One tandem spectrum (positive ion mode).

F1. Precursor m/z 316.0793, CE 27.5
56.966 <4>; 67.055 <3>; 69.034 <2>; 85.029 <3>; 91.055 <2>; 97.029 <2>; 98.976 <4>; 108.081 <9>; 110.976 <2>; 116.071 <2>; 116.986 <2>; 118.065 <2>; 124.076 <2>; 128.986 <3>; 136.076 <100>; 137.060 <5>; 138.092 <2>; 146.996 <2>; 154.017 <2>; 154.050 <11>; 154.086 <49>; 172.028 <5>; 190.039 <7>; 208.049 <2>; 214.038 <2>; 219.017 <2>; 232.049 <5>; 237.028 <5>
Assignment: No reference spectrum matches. Ranked ion formulas (unconfirmed): C14H15NNaO6+, score 0.19. Fragments with one fitting formula: 154.086 C8H12NO2+, 154.050 C7H8NO3+, 136.076 C8H10NO+, 108.081 C7H10N+. Possible markers: 136.076 (tyrosine immonium).

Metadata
Study organism: Artocarpus heterophyllus
Mass spectrometer: Q Exactive
Title: Reference metabolome of Artocarpus heterophyllus, several tissues, redundant spectra removed
